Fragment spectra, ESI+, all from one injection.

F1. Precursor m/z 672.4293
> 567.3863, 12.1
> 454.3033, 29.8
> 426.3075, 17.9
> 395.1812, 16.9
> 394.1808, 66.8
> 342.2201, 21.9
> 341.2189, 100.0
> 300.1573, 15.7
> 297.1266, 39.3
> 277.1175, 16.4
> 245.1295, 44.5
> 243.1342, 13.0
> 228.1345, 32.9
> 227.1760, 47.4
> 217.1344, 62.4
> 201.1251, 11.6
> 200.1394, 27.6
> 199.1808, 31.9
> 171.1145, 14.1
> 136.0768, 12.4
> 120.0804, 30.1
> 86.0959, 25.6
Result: Small ions: 120.0804 C8H10N+, 86.0959 C5H12N+. It comes off at 4.4 min.

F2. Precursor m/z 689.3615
> 429.2345, 18.8
> 420.1873, 24.1 <C19H26N5O6+>
> 403.1616, 17.1 <C19H23N4O6+>
> 386.2054, 14.0
> 371.2295, 22.9
> 342.2026, 14.0
> 319.1408, 33.2
> 302.1143, 18.8
> 287.1363, 14.2 <C12H15N8O+>
> 282.1829, 27.2
> 270.1818, 32.9 <C13H24N3O3+>
> 263.1397, 100.0 <C14H19N2O3+>
> 229.1193, 14.7 <C11H13N6+>
> 216.0988, 58.9 <C9H10N7+>
> 205.0974, 22.2 <C11H13N2O2+>
> 201.1243, 43.3
> 188.0713, 16.7 <C11H10NO2+>
> 183.1130, 23.0 <C9H15N2O2+>
> 173.1294, 21.4
> 171.1133, 47.8 <C8H15N2O2+>
> 166.0863, 14.2 <C9H12NO2+>
> 143.1177, 26.0 <C7H15N2O+>
Result: Best ion formula, uncertain: C32H49N8O9+. (p = 0.66). It comes off at 4.2 min.

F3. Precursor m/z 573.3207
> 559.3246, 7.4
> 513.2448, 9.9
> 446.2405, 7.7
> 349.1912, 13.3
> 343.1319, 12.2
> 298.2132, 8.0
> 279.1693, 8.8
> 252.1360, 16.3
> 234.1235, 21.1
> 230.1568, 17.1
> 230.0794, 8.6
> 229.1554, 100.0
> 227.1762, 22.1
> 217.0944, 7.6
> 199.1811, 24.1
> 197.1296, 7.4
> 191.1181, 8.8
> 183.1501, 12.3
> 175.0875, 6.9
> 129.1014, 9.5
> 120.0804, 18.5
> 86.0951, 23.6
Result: Small ions: 120.0804 C8H10N+. It comes off at 4.7 min.

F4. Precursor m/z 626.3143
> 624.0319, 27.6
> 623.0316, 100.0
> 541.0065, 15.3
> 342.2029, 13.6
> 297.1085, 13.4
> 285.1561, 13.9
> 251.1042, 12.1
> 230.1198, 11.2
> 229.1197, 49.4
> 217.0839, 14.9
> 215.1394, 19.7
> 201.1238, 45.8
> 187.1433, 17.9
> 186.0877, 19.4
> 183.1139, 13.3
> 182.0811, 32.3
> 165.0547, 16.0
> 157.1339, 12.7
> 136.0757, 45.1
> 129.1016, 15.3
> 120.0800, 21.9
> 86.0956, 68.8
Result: Small ions: 157.1339 C8H17N2O+, 136.0757 C8H10NO+, 120.0800 C8H10N+. It comes off at 4.1 min.

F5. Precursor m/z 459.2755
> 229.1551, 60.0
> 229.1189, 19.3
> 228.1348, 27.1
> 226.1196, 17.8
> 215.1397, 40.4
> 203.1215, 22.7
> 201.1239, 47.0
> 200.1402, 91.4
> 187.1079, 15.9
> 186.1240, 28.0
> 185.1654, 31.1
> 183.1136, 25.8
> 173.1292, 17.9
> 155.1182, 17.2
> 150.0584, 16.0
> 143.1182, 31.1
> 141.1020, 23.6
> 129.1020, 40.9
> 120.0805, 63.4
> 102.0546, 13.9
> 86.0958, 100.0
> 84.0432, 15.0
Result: Small ions: 155.1182 C8H15N2O+, 143.1182 C7H15N2O+, 141.1020 C7H13N2O+, 129.1020 C6H13N2O+, 120.0805 C8H10N+, 102.0546 C4H8NO2+, 86.0958 C5H12N+. It comes off at 4.1 min.

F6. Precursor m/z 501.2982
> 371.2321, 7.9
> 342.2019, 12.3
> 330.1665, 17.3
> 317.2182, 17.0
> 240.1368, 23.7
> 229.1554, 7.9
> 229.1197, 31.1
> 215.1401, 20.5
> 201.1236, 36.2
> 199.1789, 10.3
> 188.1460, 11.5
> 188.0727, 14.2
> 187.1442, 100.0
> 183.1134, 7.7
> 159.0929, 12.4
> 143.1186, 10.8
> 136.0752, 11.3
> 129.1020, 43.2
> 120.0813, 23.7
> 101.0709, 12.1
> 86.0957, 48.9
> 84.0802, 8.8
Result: Small ions: 129.1020 C6H13N2O+, 120.0813 C8H10N+, 101.0709 C4H9N2O+, 86.0957 C5H12N+, 84.0802 C5H10N+. It comes off at 4.4 min.

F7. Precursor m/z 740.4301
> 740.4296, 13.4 <precursor>
> 594.3613, 15.9
> 585.3327, 11.9 <C25H45N8O8+>
> 584.3394, 10.4 <C26H46N7O8+>
> 472.2591, 24.4
> 471.2563, 100.0
> 456.2811, 10.4
> 454.2312, 9.9
> 326.1900, 8.7
> 325.1881, 43.4 <C16H21N8+>
> 297.1916, 8.0
> 286.1412, 7.4 <C13H16N7O+>
> 282.1817, 11.5 <C14H24N3O3+>
> 260.1611, 20.4
> 226.1186, 9.4 <C10H16N3O3+>
> 213.1600, 9.8 <C11H21N2O2+>
> 212.1033, 61.1 <C9H14N3O3+>
> 201.1244, 7.4
> 173.1284, 7.2 <C8H17N2O2+>
> 169.0976, 7.1 <C8H13N2O2+>
> 147.0763, 13.5 <C5H11N2O3+>
> 86.0955, 8.3 <C5H12N+>
Result: Ion C33H58N9O10+, likely [M+H]+ of C33H57N9O10; structure open. (p = 0.83). It comes off at 4.1 min.

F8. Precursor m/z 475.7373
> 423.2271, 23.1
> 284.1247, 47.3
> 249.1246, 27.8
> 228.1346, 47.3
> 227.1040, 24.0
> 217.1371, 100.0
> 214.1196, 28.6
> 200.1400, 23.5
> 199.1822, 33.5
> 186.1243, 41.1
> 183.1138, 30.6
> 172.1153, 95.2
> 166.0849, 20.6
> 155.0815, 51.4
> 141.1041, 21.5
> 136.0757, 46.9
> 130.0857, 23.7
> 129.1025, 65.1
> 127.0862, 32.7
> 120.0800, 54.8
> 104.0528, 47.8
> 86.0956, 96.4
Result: Small ions: 155.0815 C7H11N2O2+, 136.0757 C8H10NO+, 129.1025 C6H13N2O+, 127.0862 C6H11N2O+, 120.0800 C8H10N+, 86.0956 C5H12N+. It comes off at 3.9 min.

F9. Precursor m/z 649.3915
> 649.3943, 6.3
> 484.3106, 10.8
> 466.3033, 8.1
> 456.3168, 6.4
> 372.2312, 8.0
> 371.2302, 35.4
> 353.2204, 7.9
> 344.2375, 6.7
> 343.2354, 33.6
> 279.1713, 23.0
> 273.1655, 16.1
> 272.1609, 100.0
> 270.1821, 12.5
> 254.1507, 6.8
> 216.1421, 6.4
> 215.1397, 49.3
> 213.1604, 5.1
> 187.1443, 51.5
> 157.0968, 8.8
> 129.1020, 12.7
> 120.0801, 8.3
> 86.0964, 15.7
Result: Small ions: 157.0968 C7H13N2O2+, 129.1020 C6H13N2O+, 120.0801 C8H10N+, 86.0964 C5H12N+. It comes off at 4.6 min.

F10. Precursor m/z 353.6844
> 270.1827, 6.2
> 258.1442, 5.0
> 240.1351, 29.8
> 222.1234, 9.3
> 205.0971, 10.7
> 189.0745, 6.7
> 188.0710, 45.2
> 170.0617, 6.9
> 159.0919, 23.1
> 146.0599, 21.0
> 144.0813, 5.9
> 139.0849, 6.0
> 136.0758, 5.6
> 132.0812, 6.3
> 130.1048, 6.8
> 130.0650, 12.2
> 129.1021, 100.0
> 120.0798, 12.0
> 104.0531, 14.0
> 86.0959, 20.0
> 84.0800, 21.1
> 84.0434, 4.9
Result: Small ions: 144.0813 C10H10N+, 136.0758 C8H10NO+, 132.0812 C9H10N+, 130.0650 C9H8N+, 129.1021 C6H13N2O+, 86.0959 C5H12N+, 84.0800 C5H10N+. It comes off at 4.1 min.

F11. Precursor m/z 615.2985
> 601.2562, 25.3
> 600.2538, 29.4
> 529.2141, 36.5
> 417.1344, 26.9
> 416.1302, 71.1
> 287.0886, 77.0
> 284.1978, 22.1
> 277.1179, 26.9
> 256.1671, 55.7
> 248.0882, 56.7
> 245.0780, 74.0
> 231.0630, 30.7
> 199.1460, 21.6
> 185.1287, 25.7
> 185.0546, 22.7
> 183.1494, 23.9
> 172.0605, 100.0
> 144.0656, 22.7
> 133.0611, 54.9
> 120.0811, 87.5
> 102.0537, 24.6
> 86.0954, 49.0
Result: Small ions: 144.0656 C6H10NO3+, 120.0811 C8H10N+. It comes off at 4.6 min.

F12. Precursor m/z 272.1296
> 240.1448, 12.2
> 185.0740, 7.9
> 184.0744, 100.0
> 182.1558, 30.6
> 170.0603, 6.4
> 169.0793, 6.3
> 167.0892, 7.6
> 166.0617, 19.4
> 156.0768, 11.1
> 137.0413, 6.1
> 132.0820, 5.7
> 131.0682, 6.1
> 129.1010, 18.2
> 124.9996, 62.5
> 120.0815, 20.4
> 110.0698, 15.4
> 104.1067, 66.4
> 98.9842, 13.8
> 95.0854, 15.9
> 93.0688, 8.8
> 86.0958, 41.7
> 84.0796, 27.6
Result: Small ions: 104.1067 C5H14NO+, 95.0854 C7H11+, 86.0958 C5H12N+. It comes off at 4.1 min.

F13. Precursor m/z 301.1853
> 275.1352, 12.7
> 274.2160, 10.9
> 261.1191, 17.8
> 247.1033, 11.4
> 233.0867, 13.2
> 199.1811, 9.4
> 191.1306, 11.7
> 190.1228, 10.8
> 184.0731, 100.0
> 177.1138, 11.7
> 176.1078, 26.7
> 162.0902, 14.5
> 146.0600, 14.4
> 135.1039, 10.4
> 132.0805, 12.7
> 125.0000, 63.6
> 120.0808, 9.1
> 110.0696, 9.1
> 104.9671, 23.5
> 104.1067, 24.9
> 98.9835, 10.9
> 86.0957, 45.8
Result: Small ions: 120.0808 C8H10N+, 104.1067 C5H14NO+, 86.0957 C5H12N+. It comes off at 4.7 min.

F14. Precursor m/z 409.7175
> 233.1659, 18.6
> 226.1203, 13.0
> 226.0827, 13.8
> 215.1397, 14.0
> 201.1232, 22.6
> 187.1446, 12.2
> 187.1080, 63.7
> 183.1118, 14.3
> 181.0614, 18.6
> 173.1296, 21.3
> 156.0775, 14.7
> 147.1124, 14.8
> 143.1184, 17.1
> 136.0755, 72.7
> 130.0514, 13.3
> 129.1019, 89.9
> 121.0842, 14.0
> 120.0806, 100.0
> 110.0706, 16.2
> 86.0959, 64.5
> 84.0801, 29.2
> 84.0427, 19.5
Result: Small ions: 147.1124 C6H15N2O2+, 136.0755 C8H10NO+, 129.1019 C6H13N2O+, 120.0806 C8H10N+, 110.0706 C5H8N3+, 86.0959 C5H12N+, 84.0801 C5H10N+. It comes off at 3.8 min.

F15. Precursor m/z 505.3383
> 280.1736, 6.8
> 279.1713, 31.5
> 275.2004, 18.2 <C18H27O2+>
> 261.1602, 6.0 <C15H21N2O2+>
> 234.1714, 3.5
> 233.1655, 11.9 <C14H21N2O+>
> 228.1797, 11.2
> 227.1756, 62.4 <C12H23N2O2+>
> 200.1835, 15.2
> 199.1807, 100.0 <C11H23N2O+>
> 187.1469, 3.7
> 184.0771, 5.4
> 166.0874, 14.3
> 163.1084, 4.7 <C6H15N2O3+>
> 159.0919, 9.7 <C10H11N2+>
> 156.0758, 3.4
> 143.0846, 3.5
> 136.0764, 4.9 <C8H10NO+>
> 129.1023, 11.9 <C6H13N2O+>
> 120.0802, 23.2 <C8H10N+>
> 87.0985, 3.5
> 86.0957, 73.1 <C5H12N+>
Result: [M+H]+ of C27H44N4O5; a weak lead is CC(C)CC(N)C(=O)NC(CC(C)C)C(=O)NC(CC(C)C)C(=O)NC(Cc1ccccc1)C(=O)O or something close to it. (p = 0.52). It comes off at 4.7 min.
Chance of each structure for C27H44N4O5 [M+H]+: CC(C)CC(N)C(=O)NC(CC(C)C)C(=O)NC(CC(C)C)C(=O)NC(Cc1ccccc1)C(=O)O: 0.15 | CCC(C)C(N)C(=O)NC(C(=O)NC(C(=O)NC(Cc1ccccc1)C(=O)O)C(C)CC)C(C)CC: 0.06 | none of these: 0.79

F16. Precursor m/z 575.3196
> 335.1782, 18.4
> 334.1764, 100.0 <C17H24N3O4+>
> 302.1506, 55.3
> 243.1389, 25.5
> 237.1249, 18.5 <C15H15N3+•>
> 230.0777, 16.1 <C8H12N3O5+>
> 227.1758, 17.0 <C12H23N2O2+>
> 226.1200, 16.0
> 224.1396, 14.3 <C11H18N3O2+>
> 215.1399, 14.4
> 214.1557, 40.6
> 201.1233, 25.9 <C9H17N2O3+>
> 199.1810, 16.3 <C11H23N2O+>
> 197.1291, 31.1 <C10H17N2O2+>
> 196.1450, 23.9 <C10H18N3O+>
> 185.1289, 17.2 <C9H17N2O2+>
> 173.1286, 30.0 <C8H17N2O2+>
> 169.0976, 70.0 <C8H13N2O2+>
> 141.1017, 42.8 <C7H13N2O+>
> 129.1019, 25.4 <C6H13N2O+>
> 120.0804, 40.3 <C8H10N+>
> 86.0957, 44.7 <C5H12N+>
Result: Best ion formula, uncertain: C28H43N6O7+. (p = 0.54). It comes off at 4.2 min.

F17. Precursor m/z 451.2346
> 290.1328, 12.3
> 229.1545, 50.6 <C11H21N2O3+>
> 219.1500, 21.1
> 205.0989, 12.2
> 201.1224, 8.0 <C9H17N2O3+>
> 199.1793, 10.4 <C11H23N2O+>
> 188.0708, 63.4 <C11H10NO2+>
> 187.0891, 10.9
> 184.0737, 22.2
> 183.1501, 9.7
> 159.0920, 38.1 <C10H11N2+>
> 153.1384, 8.0 <C9H17N2+>
> 146.0601, 19.0 <C9H8NO+>
> 143.1184, 12.8 <C7H15N2O+>
> 136.0760, 19.7 <C8H10NO+>
> 132.0814, 9.9 <C9H10N+>
> 129.1032, 24.3
> 121.0850, 15.0
> 120.0803, 100.0 <C8H10N+>
> 110.0717, 11.0 <C5H8N3+>
> 86.0960, 46.0 <C5H12N+>
> 84.0802, 11.0 <C5H10N+>
Result: Ion C25H31N4O4+, likely [M+H]+ of C25H30N4O4; structure open. (p = 0.89). It comes off at 4.4 min.
Chance of each structure for C25H30N4O4 [M+H]+: CC(C)C(NC(=O)C(N)Cc1ccccc1)C(=O)NC(Cc1c[nH]c2ccccc12)C(=O)O: 0.13 | CC(C)C(N)C(=O)NC(Cc1ccccc1)C(=O)NC(Cc1c[nH]c2ccccc12)C(=O)O: 0.09 | none of these: 0.78

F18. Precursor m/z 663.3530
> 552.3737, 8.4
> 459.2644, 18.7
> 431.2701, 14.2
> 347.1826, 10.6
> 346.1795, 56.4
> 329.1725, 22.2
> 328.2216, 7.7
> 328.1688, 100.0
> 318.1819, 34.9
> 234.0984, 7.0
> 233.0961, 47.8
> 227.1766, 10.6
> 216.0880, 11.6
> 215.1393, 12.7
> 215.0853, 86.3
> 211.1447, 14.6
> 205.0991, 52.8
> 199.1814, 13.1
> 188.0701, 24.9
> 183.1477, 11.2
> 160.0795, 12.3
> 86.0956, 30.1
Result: Unassigned. It comes off at 4.7 min.

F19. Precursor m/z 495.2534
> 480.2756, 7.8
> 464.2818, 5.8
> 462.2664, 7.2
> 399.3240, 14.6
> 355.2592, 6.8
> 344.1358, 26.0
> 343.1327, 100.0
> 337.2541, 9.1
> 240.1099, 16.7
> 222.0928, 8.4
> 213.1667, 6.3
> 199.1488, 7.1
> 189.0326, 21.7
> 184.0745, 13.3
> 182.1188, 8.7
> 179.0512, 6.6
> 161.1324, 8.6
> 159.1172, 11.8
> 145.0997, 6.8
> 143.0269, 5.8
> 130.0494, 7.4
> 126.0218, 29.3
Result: Small ions: 161.1324 C12H17+, 159.1172 C12H15+, 130.0494 C5H8NO3+. It comes off at 5.0 min.

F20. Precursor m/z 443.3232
> 277.1176, 12.2
> 249.1238, 16.2
> 245.1853, 11.9 <C12H25N2O3+>
> 231.1702, 12.0 <C11H23N2O3+>
> 231.1133, 10.8 <C13H15N2O2+>
> 230.1576, 8.0
> 229.1552, 44.8 <C11H21N2O3+>
> 227.1767, 8.1
> 213.1604, 33.3 <C11H21N2O2+>
> 201.1232, 9.7 <C9H17N2O3+>
> 199.1808, 11.6 <C11H23N2O+>
> 197.1286, 27.1 <C10H17N2O2+>
> 185.1653, 62.6 <C10H21N2O+>
> 173.1285, 17.4 <C8H17N2O2+>
> 171.1497, 11.6 <C9H19N2O+>
> 169.1334, 67.3 <C9H17N2O+>
> 166.0860, 15.1 <C9H12NO2+>
> 136.0757, 28.3 <C8H10NO+>
> 129.1024, 9.3 <C6H13N2O+>
> 121.0842, 9.0
> 120.0802, 100.0 <C8H10N+>
> 86.0954, 56.5 <C5H12N+>
Result: Best ion formula, uncertain: C22H43N4O5+. (p = 0.69). It comes off at 4.2 min.

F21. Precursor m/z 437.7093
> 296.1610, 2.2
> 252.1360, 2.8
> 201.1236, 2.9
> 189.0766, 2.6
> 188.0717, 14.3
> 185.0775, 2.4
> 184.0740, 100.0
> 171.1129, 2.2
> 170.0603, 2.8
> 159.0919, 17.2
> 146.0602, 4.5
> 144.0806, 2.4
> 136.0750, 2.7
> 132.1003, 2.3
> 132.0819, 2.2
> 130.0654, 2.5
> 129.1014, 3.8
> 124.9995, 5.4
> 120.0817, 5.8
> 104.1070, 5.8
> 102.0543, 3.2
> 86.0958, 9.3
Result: Small ions: 159.0919 C10H11N2+, 104.1070 C5H14NO+, 86.0958 C5H12N+. It comes off at 4.5 min.

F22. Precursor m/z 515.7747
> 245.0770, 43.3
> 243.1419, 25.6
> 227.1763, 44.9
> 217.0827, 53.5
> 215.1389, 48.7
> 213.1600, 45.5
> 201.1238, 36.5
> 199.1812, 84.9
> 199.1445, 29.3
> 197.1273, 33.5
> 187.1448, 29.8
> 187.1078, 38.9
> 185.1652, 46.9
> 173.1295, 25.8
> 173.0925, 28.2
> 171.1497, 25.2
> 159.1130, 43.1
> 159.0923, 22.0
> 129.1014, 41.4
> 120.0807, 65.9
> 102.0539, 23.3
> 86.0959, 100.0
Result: Small ions: 159.1130 C7H15N2O2+, 120.0807 C8H10N+, 86.0959 C5H12N+. It comes off at 4.2 min.

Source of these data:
Sample origin: Kyphosus hawaiiensis
Mass spectrometer: maXis
Preparation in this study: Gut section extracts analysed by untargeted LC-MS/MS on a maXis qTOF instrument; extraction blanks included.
Treatment: wild diet
Setting: wild-caught
Material: gut (foregut or midgut)
Study: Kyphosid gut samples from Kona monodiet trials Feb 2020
